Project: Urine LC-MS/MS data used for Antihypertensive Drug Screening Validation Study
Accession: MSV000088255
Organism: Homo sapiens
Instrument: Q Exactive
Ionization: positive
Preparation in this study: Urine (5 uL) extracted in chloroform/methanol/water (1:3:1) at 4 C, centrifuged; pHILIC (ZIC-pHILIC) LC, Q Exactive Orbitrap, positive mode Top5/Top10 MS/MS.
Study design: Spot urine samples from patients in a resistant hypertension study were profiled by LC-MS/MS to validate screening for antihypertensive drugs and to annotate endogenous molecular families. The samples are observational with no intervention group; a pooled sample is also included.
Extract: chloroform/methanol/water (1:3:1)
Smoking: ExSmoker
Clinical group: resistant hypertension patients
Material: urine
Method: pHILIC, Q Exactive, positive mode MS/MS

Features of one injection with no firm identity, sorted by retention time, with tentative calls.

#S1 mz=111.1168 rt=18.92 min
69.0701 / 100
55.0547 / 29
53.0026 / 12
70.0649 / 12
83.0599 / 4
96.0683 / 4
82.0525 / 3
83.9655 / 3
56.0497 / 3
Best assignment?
By mass alone: 69.0701 C5H9+, 55.0547 C4H7+. No confident formula. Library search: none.

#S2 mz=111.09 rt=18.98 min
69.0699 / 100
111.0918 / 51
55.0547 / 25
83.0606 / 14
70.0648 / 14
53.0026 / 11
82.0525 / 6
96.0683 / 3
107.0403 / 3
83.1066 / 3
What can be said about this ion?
By mass alone: 83.0606 C4H7N2+, 70.0648 C4H8N+, 69.0699 C5H9+. No confident formula. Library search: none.

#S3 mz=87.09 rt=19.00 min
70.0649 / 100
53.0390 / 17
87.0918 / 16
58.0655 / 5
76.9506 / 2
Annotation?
By mass alone: 70.0649 C4H8N+. No confident formula. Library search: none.

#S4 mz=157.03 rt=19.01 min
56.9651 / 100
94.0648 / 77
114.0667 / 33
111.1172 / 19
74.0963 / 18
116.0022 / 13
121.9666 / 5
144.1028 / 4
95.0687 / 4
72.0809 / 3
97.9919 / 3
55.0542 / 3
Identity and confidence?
By mass alone: 94.0648 C6H8N+. No confident formula. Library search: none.

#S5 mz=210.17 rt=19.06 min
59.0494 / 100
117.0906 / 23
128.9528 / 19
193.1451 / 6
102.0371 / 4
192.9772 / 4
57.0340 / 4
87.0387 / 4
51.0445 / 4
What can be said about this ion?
No confident formula. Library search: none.

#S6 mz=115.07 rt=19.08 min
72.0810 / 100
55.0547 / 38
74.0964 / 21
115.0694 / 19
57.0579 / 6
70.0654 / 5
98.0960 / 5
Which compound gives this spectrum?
No confident formula. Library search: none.

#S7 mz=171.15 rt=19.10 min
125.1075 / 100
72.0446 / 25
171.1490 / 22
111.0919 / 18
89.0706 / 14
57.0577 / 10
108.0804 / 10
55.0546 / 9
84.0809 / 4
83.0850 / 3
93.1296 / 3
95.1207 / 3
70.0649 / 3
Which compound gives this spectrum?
By mass alone: 125.1075 C7H13N2+, 111.0919 C6H11N2+, 89.0706 C3H9N2O+, 72.0446 C3H6NO+, 55.0546 C4H7+. No confident formula. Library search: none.

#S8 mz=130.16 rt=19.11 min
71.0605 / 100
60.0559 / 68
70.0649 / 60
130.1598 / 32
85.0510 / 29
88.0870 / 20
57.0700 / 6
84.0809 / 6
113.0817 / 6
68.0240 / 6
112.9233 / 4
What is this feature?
By mass alone: 57.0700 C4H9+. No confident formula. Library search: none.

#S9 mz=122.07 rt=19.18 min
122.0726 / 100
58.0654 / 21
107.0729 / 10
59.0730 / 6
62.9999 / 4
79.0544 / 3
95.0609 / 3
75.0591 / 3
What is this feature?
By mass alone: 95.0609 C5H7N2+, 79.0544 C6H7+, 58.0654 C3H8N+. No confident formula. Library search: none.

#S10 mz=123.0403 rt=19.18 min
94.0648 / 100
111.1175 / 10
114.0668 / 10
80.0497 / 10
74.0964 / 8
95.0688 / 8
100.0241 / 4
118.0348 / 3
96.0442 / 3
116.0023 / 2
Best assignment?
No confident formula. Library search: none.

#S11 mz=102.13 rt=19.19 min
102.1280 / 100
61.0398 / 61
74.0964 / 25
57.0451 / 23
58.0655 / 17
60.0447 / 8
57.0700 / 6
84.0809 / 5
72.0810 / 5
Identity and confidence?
By mass alone: 58.0655 C3H8N+. No confident formula. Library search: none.

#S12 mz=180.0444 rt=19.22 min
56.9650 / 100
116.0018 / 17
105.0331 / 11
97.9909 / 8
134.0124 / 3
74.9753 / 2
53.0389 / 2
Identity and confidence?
Probably not a sample metabolite as such: calcium adduct ion, CaC6H10N3O+.

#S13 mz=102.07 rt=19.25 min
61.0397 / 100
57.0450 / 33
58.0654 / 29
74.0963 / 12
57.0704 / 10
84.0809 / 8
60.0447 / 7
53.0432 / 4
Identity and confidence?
By mass alone: 57.0704 C4H9+. No confident formula. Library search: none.

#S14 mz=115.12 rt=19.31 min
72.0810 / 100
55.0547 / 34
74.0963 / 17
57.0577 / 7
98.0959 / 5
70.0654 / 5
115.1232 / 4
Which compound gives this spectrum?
No confident formula. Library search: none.

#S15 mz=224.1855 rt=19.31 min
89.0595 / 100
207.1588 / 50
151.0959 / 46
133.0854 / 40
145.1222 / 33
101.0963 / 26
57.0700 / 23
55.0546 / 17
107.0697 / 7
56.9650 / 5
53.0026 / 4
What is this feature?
No confident formula. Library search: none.

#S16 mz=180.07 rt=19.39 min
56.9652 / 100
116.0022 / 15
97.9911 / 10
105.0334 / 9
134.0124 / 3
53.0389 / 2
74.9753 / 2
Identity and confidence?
Probably not a sample metabolite as such: calcium adduct ion, CaC8H14NO+.

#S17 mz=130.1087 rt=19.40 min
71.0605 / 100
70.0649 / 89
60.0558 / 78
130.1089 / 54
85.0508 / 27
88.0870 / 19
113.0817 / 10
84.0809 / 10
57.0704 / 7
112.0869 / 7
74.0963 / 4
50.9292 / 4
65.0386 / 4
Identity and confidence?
By mass alone: 113.0817 C4H9N4+, 88.0870 C3H10N3+, 84.0809 C5H10N+, 71.0605 C3H7N2+, 70.0649 C4H8N+, 57.0704 C4H9+. No confident formula. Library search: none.

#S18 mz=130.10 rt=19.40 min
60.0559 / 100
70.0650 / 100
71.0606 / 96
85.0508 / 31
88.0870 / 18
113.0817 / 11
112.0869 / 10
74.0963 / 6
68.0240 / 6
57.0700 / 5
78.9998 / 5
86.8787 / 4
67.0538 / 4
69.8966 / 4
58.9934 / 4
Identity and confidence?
By mass alone: 57.0700 C4H9+. No confident formula. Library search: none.

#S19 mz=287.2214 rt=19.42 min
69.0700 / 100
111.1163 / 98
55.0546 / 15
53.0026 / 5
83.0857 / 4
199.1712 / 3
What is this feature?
By mass alone: 69.0700 C5H9+, 55.0546 C4H7+. No confident formula. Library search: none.

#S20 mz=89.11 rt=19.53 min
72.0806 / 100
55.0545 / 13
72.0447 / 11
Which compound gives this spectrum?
No confident formula. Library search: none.

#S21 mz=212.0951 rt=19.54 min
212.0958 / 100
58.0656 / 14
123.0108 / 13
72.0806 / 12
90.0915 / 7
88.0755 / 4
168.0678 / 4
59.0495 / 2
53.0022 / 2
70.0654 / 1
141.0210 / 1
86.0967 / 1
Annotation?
By mass alone: 90.0915 C4H12NO+, 88.0755 C4H10NO+, 72.0806 C4H10N+, 70.0654 C4H8N+, 59.0495 C3H7O+, 58.0656 C3H8N+. No confident formula. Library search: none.

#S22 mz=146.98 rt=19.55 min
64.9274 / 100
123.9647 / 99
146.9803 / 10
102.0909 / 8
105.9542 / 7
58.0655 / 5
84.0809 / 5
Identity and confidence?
Likely inorganic or metal-containing ion.

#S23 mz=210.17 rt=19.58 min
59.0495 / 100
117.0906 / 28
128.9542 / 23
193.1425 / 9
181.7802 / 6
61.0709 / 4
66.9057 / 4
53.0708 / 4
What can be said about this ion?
No confident formula. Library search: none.

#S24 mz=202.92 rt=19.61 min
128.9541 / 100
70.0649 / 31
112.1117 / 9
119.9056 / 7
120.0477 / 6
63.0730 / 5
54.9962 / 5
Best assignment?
No confident formula. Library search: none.

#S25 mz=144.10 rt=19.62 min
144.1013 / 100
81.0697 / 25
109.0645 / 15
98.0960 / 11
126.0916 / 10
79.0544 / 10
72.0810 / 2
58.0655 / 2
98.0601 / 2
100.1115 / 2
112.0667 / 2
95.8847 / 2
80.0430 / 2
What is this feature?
By mass alone: 98.0960 C6H12N+, 98.0601 C5H8NO+, 81.0697 C6H9+, 72.0810 C4H10N+. No confident formula. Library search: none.
